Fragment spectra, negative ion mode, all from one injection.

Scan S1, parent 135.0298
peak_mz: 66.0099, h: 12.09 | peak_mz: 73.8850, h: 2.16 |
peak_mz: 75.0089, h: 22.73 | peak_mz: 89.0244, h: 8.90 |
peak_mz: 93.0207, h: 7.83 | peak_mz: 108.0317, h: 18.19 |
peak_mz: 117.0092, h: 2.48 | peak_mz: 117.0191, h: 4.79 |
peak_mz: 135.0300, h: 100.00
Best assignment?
Neutral losses: CH2O2 to 89.0244, C2H4O2 to 75.0089. Ion formula C4H7O5-; adduct and structure open. The spectrum may be mixed. Observed at 5.4 min. Collision energy 10.

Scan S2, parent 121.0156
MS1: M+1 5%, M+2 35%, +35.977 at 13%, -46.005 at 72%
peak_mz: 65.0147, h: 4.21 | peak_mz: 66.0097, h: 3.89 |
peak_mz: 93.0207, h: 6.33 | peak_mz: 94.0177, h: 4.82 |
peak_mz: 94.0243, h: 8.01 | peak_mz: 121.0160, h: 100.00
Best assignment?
Neutral losses: CO to 93.0207. Ion formula probably C4HN4O-. (p = 0.73). Observed at 5.4 min. Collision energy 40.

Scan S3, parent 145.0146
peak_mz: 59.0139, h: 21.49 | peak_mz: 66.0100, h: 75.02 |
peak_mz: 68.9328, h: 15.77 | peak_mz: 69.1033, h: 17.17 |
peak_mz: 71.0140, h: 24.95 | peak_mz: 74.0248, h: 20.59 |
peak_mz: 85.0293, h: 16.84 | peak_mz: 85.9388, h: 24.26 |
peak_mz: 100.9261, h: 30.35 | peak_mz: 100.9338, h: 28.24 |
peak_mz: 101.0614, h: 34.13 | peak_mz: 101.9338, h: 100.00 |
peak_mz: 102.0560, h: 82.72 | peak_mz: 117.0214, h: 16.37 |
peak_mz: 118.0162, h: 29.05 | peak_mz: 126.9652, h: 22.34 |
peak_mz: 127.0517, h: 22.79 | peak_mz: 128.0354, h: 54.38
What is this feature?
Ion formula probably C5H5O5-. This scan alone may not settle the call. The spectrum may be mixed. Observed at 5.4 min. Collision energy 40.

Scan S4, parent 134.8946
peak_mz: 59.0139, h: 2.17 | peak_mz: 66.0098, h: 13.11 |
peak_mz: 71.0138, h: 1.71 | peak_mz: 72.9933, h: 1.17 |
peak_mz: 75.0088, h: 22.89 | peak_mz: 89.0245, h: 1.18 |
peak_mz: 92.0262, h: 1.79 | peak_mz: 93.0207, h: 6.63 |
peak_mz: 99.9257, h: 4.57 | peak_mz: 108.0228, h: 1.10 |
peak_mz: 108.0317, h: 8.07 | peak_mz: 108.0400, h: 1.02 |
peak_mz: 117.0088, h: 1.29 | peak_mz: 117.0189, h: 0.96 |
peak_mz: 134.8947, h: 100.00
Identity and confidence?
No confident formula. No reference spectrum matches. The spectrum may be mixed. Observed at 5.4 min. Collision energy 40.

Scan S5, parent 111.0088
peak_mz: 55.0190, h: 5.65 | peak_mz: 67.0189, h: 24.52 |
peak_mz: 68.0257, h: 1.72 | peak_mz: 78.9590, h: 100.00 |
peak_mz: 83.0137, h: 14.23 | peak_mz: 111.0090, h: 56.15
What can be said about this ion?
Likely formula C5H4O3 ([M-H]-, ion C5H3O3-). The spectrum may be mixed. Observed at 5.4 min. Collision energy 30.

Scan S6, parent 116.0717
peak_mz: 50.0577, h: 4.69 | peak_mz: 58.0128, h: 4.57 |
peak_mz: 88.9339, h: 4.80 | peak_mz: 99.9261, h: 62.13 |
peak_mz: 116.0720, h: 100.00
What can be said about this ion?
Ion formula probably C5H10NO2-. The spectrum may be mixed. Observed at 5.4 min. Collision energy 30.

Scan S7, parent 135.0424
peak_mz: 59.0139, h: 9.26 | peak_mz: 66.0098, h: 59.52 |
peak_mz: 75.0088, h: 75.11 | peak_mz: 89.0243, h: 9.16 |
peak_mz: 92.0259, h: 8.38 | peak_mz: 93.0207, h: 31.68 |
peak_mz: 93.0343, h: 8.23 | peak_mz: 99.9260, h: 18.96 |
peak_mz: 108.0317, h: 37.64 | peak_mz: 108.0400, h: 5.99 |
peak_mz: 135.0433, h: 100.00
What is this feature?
Neutral losses: HCN to 108.0317. Likely formula C4H4N6 ([M-H]-, ion C4H3N6-). The spectrum may be mixed. Observed at 5.4 min. Collision energy 40.

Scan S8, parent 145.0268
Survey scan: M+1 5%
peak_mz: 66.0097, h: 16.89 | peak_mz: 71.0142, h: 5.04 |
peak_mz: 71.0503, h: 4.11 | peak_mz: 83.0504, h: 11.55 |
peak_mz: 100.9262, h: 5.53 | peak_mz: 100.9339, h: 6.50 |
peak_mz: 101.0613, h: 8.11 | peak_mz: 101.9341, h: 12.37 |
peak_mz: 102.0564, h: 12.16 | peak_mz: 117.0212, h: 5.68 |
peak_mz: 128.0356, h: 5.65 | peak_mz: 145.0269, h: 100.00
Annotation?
Ion formula C5HN6-; adduct and structure open. This scan alone may not settle the call. Observed at 5.4 min. Collision energy 40.

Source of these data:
MS platform: Thermo Orbitrap Exploris 120
Run type: pooled QC
Sample: chromatography: HILIC; Premier ZHILIC column (2.1 × 100 mm, 1.7 μm); material: Colon
Study: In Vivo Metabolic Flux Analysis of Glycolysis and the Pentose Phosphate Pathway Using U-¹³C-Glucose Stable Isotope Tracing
